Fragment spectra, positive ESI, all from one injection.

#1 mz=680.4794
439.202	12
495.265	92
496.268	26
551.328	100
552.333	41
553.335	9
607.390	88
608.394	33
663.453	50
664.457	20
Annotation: Tentatively Tris(2,4-di-tert-butylphenyl)phosphate, CC(C)(C)c1ccc(OP(=O)(Oc2ccc(C(C)(C)C)cc2C(C)(C)C)Oc2ccc(C(C)(C)C)cc2C(C)(C)C)c(C(C)(C)C)c1 (C42H63O4P, [M+NH4]+). Likely class: Organic phosphoric acids and derivatives. (p = 0.63). Observed at 13.1 min.
Peak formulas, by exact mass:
663.453 = C42H64O4P+ (NH3 lost)
607.390 = C38H56O4P+ (C4H11N lost)
551.328 = C34H48O4P+
495.265 = C30H40O4P+
439.202 = C26H32O4P+
Chance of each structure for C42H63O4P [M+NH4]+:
63% Tris(2,4-di-tert-butylphenyl)phosphate, CC(C)(C)c1ccc(OP(=O)(Oc2ccc(C(C)(C)C)cc2C(C)(C)C)Oc2ccc(C(C)(C)C)cc2C(C)(C)C)c(C(C)(C)C)c1
37% other

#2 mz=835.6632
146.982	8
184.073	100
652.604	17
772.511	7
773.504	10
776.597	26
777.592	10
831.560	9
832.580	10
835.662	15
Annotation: The ion is C47H93N2NaO6P+. Likely class: Sphingolipids. A better scan would help confirm this. (p = 0.91). Observed at 12.8 min.
Peak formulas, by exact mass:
835.662 = C47H93N2NaO6P+ precursor
146.982 = C2H5NaO4P+

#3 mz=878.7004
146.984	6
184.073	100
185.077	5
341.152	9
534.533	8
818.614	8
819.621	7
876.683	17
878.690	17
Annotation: Ion C52H97NO7P+, likely [M+H]+ of C52H96NO7P; structure open. A better scan would help confirm this. (p = 0.80). Observed at 12.7 min.
Peak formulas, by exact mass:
878.690 = C52H97NO7P+ precursor
146.984 = C4H4O4P+

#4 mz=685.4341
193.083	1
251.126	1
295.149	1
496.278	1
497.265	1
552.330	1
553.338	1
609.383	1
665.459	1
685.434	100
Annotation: The ion is C42H63NaO4P+. This ion alone may not settle the call. Observed at 13.0 min.

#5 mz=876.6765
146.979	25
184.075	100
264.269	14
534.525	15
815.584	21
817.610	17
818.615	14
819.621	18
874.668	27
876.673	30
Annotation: Ion formula probably C52H93NO7P+. The selected precursor is its M+2 isotope peak. (p = 0.52). Observed at 12.9 min.

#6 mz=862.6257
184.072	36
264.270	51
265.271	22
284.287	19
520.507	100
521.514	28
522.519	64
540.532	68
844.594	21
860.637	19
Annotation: Formula: undetermined. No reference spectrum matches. Observed at 13.0 min.

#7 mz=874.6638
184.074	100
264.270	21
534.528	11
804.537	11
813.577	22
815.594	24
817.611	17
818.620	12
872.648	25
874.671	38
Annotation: Ion formula probably C52H93NO7P+. (p = 0.58). Observed at 13.0 min.
Peak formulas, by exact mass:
874.671 = C52H93NO7P+ precursor
817.611 = C49H86O7P+ (C3H7N lost)
815.594 = C49H84O7P+ (C3H9N lost)

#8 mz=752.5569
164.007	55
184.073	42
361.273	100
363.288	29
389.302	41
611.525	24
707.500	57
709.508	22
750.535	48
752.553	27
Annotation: Ion formula probably C43H79NO7P+. Likely class: Glycerophospholipids. (p = 0.89). Observed at 13.0 min.
Peak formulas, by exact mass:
752.553 = C43H79NO7P+ precursor
707.500 = C41H72O7P+ (C2H7N lost)
363.288 = C23H39O3+
361.273 = C23H37O3+

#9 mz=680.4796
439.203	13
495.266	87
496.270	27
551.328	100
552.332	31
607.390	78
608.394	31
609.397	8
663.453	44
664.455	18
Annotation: Tentatively Tris(2,4-di-tert-butylphenyl)phosphate, CC(C)(C)c1ccc(OP(=O)(Oc2ccc(C(C)(C)C)cc2C(C)(C)C)Oc2ccc(C(C)(C)C)cc2C(C)(C)C)c(C(C)(C)C)c1 (C42H63O4P, [M+NH4]+). Likely class: Organic phosphoric acids and derivatives. (p = 0.63). Observed at 13.1 min.
Peak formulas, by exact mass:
663.453 = C42H64O4P+ (NH3 lost)
607.390 = C38H56O4P+ (C4H11N lost)
551.328 = C34H48O4P+
495.266 = C30H40O4P+
439.203 = C26H32O4P+
Chance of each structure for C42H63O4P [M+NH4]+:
63% Tris(2,4-di-tert-butylphenyl)phosphate, CC(C)(C)c1ccc(OP(=O)(Oc2ccc(C(C)(C)C)cc2C(C)(C)C)Oc2ccc(C(C)(C)C)cc2C(C)(C)C)c(C(C)(C)C)c1
37% other

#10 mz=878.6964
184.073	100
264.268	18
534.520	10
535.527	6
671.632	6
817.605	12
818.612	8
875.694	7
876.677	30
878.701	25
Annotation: Likely the lipid PC O-44:5 (C52H96NO7P, [M+H]+). (p = 0.75). Observed at 12.8 min.
Peak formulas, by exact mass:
878.701 = C52H97NO7P+ precursor
671.632 = C45H83O3+
264.268 = C18H34N+

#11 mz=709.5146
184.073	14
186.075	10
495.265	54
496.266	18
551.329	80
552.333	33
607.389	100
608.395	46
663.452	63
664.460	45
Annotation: Ion formula probably C41H74O7P+. This ion alone may not settle the call. Some main peaks are unassigned, so the spectrum may be mixed. Observed at 13.1 min.

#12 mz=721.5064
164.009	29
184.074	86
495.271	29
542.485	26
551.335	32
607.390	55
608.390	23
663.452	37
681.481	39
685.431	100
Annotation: Ion formula probably C44H70N2O4P+. This ion alone may not settle the call. Observed at 13.1 min.

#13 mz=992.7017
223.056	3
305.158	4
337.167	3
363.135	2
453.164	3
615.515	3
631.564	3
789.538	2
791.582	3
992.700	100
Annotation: A weak lead: Hex2Cer 42:3;O2, C54H99NO13, [M+Na]+. This ion alone may not settle the call. (p = 0.70). Observed at 13.0 min.
Peak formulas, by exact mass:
992.700 = C54H99NNaO13+ precursor
791.582 = C41H84NaO12+
337.167 = C21H23NO3+•
305.158 = C14H25O7+

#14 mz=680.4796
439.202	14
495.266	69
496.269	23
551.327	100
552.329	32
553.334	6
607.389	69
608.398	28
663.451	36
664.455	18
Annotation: Tentatively Tris(2,4-di-tert-butylphenyl)phosphate, CC(C)(C)c1ccc(OP(=O)(Oc2ccc(C(C)(C)C)cc2C(C)(C)C)Oc2ccc(C(C)(C)C)cc2C(C)(C)C)c(C(C)(C)C)c1 (C42H63O4P, [M+NH4]+). Likely class: Organic phosphoric acids and derivatives. (p = 0.63). Observed at 13.0 min.
Peak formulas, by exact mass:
663.451 = C42H64O4P+ (NH3 lost)
608.398 = C38H57O4P+•
607.389 = C38H56O4P+ (C4H11N lost)
551.327 = C34H48O4P+
495.266 = C30H40O4P+
439.202 = C26H32O4P+
Chance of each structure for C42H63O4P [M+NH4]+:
63% Tris(2,4-di-tert-butylphenyl)phosphate, CC(C)(C)c1ccc(OP(=O)(Oc2ccc(C(C)(C)C)cc2C(C)(C)C)Oc2ccc(C(C)(C)C)cc2C(C)(C)C)c(C(C)(C)C)c1
37% other

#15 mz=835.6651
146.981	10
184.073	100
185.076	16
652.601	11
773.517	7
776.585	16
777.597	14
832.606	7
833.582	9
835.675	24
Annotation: Ion C49H92N2O6P+, likely [M+H]+ of C49H91N2O6P; structure open. Likely class: Sphingolipids. (p = 0.75). Observed at 12.8 min.
Peak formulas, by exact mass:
835.675 = C49H92N2O6P+ precursor
652.601 = C44H78NO2+

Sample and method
Sample origin: Homo sapiens
Mass spectrometer: maXis
Study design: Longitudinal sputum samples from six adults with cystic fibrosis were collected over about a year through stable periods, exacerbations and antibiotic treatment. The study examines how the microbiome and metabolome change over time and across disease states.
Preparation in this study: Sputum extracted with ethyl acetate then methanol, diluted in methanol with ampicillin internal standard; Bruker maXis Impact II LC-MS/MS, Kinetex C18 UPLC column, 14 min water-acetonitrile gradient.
Material: sputum
Clinical group: cystic fibrosis
Extract: ethyl acetate and methanol
Method: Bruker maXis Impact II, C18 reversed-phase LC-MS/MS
Dataset: Longitudinal CF Sputum Samples
Repository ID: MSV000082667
